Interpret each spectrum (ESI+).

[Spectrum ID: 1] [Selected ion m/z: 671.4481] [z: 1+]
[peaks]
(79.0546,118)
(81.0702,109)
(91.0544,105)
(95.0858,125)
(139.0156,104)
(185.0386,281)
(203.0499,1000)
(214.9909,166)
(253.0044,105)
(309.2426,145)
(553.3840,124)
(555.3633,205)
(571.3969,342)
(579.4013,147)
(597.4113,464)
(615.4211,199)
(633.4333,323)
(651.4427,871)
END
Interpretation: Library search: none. Formula: undetermined. Small ions: 95.0858 C7H11+, 91.0544 C7H7+, 81.0702 C6H9+, 79.0546 C6H7+. Elutes at 9.4 min.

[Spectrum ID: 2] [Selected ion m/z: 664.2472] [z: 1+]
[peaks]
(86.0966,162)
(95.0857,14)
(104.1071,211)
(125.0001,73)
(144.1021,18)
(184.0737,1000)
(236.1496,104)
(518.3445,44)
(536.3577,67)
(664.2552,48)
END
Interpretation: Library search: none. Formula: undetermined. Small ions: 104.1071 C5H14NO+, 86.0966 C5H12N+. Possible markers: 104.1071 (choline). Elutes at 9.5 min.

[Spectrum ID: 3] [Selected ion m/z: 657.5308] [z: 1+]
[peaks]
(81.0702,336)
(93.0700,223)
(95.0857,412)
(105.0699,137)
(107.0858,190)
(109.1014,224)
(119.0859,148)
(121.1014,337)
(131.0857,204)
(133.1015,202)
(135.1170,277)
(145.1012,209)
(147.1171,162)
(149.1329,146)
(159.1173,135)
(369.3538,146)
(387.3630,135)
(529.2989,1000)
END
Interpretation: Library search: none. Formula: undetermined. Small ions: 159.1173 C12H15+, 149.1329 C11H17+, 147.1171 C11H15+, 145.1012 C11H13+, 135.1170 C10H15+, 133.1015 C10H13+, 131.0857 C10H11+, 121.1014 C9H13+, 119.0859 C9H11+, 109.1014 C8H13+, 107.0858 C8H11+, 105.0699 C8H9+, 95.0857 C7H11+, 93.0700 C7H9+, 81.0702 C6H9+. Elutes at 9.5 min.

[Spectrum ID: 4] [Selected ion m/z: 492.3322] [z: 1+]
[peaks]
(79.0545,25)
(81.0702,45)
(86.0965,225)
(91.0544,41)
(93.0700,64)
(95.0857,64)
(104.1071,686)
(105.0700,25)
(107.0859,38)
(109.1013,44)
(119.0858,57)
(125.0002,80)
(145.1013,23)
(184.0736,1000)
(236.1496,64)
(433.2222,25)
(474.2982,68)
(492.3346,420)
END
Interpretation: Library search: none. Formula: undetermined. Small ions: 119.0858 C9H11+, 104.1071 C5H14NO+, 95.0857 C7H11+, 93.0700 C7H9+, 86.0965 C5H12N+. Possible markers: 104.1071 (choline). Elutes at 9.6 min.

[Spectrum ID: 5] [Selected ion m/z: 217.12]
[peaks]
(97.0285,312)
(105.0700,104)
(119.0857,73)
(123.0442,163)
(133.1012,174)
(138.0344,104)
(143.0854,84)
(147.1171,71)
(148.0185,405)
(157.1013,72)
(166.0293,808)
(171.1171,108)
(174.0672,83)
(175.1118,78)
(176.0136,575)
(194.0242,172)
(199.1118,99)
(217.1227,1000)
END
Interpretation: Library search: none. Formula: undetermined. Small ions: 147.1171 C11H15+, 143.0854 C11H11+, 133.1012 C10H13+, 123.0442 C7H7O2+, 119.0857 C9H11+, 105.0700 C8H9+, 97.0285 C5H5O2+. Elutes at 9.6 min.

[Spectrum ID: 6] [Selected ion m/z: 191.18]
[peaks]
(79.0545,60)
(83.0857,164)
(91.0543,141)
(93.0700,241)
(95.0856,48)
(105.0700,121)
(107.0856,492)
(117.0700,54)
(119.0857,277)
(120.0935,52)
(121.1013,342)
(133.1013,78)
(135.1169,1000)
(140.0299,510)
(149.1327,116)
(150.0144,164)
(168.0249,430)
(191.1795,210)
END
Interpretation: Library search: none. Formula: undetermined. Small ions: 149.1327 C11H17+, 135.1169 C10H15+, 133.1013 C10H13+, 121.1013 C9H13+, 119.0857 C9H11+, 107.0856 C8H11+, 105.0700 C8H9+, 93.0700 C7H9+, 91.0543 C7H7+, 83.0857 C6H11+, 79.0545 C6H7+. Elutes at 9.6 min.

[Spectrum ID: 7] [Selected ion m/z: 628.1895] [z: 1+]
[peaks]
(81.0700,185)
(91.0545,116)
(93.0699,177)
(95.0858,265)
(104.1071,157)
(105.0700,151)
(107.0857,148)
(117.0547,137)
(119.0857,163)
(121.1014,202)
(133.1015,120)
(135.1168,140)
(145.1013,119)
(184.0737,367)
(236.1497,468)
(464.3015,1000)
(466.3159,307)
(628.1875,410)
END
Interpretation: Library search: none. Formula: undetermined. Small ions: 145.1013 C11H13+, 135.1168 C10H15+, 133.1015 C10H13+, 121.1014 C9H13+, 119.0857 C9H11+, 117.0547 C5H9O3+, 107.0857 C8H11+, 105.0700 C8H9+, 104.1071 C5H14NO+, 95.0858 C7H11+, 93.0699 C7H9+, 91.0545 C7H7+, 81.0700 C6H9+. Possible markers: 104.1071 (choline). Elutes at 9.6 min.

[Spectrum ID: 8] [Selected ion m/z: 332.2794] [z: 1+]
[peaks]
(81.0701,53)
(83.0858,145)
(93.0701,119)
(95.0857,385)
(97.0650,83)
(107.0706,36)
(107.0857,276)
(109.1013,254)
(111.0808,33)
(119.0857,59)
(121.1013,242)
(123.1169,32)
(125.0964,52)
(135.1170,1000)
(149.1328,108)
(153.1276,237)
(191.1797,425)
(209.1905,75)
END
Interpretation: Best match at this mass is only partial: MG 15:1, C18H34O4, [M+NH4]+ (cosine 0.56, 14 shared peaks). Formula: undetermined. Small ions: 125.0964 C8H13O+, 121.1013 C9H13+, 119.0857 C9H11+, 109.1013 C8H13+, 107.0857 C8H11+, 97.0650 C6H9O+, 95.0857 C7H11+, 93.0701 C7H9+, 83.0858 C6H11+, 81.0701 C6H9+. Elutes at 9.6 min.

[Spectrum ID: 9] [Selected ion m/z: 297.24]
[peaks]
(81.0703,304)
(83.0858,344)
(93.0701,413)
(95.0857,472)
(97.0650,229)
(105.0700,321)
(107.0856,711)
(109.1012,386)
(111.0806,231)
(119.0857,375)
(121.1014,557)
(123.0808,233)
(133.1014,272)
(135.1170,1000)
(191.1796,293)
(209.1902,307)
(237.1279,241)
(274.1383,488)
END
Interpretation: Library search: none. Formula: undetermined. Small ions: 97.0650 C6H9O+, 95.0857 C7H11+, 93.0701 C7H9+, 83.0858 C6H11+, 81.0703 C6H9+. Elutes at 9.6 min.

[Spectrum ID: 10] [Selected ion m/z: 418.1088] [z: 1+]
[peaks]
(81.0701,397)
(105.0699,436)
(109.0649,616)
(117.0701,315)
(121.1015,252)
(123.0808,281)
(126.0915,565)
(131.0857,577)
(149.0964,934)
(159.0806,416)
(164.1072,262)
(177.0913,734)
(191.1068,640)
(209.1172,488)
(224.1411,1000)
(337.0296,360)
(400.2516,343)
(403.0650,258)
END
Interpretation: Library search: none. Formula: undetermined. Small ions: 149.0964 C10H13O+, 131.0857 C10H11+, 126.0915 C7H12NO+, 123.0808 C8H11O+, 121.1015 C9H13+, 117.0701 C9H9+, 105.0699 C8H9+, 81.0701 C6H9+. Elutes at 9.7 min.

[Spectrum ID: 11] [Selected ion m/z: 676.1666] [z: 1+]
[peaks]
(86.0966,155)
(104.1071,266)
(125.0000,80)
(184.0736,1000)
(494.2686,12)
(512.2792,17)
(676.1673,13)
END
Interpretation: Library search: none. Formula: undetermined. Small ions: 104.1071 C5H14NO+, 86.0966 C5H12N+. Possible markers: 104.1071 (choline). Elutes at 9.7 min.

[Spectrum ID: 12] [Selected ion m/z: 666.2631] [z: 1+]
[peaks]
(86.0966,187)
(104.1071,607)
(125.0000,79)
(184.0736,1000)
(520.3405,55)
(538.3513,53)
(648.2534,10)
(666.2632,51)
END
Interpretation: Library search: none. Formula: undetermined. Small ions: 104.1071 C5H14NO+, 86.0966 C5H12N+. Possible markers: 104.1071 (choline). Elutes at 9.7 min.

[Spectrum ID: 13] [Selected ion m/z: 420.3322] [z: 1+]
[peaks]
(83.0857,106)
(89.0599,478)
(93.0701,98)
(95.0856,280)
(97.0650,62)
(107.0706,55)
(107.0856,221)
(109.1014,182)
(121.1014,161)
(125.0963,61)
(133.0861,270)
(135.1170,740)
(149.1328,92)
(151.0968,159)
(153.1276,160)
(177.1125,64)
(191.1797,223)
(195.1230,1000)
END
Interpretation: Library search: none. Formula: undetermined. Small ions: 153.1276 C10H17O+, 149.1328 C11H17+, 135.1170 C10H15+, 133.0861 C6H13O3+, 125.0963 C8H13O+, 121.1014 C9H13+, 109.1014 C8H13+, 107.0856 C8H11+, 107.0706 C4H11O3+, 97.0650 C6H9O+, 95.0856 C7H11+, 93.0701 C7H9+, 89.0599 C4H9O2+, 83.0857 C6H11+. Possible markers: 133.0861 (polyethylene glycol unit), 89.0599 (polyethylene glycol unit). Elutes at 9.7 min.

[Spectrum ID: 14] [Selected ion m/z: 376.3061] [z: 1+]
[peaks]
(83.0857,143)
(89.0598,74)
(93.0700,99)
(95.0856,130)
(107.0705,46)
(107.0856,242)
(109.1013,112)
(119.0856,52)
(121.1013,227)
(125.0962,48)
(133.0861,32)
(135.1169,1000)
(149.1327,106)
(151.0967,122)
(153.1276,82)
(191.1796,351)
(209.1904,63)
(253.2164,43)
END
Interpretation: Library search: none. Formula: undetermined. Small ions: 153.1276 C10H17O+, 149.1327 C11H17+, 135.1169 C10H15+, 121.1013 C9H13+, 119.0856 C9H11+, 109.1013 C8H13+, 107.0856 C8H11+, 95.0856 C7H11+, 93.0700 C7H9+, 89.0598 C4H9O2+, 83.0857 C6H11+. Elutes at 9.7 min.

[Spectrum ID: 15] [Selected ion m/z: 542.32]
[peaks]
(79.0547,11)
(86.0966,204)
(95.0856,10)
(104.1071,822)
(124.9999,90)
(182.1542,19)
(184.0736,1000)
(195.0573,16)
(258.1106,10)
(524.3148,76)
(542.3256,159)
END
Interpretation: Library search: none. Formula: undetermined. Small ions: 104.1071 C5H14NO+, 86.0966 C5H12N+. Possible markers: 104.1071 (choline). Elutes at 9.8 min.

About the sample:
Organism listed for the study: Pseudonitzschia
Instrument: Q-Exactive
This injection: setting: coastal seawater site; material: coastal seawater dissolved organic matter; extract: unfiltered
Title: Pseudonitzschia Metabolomes
Tags: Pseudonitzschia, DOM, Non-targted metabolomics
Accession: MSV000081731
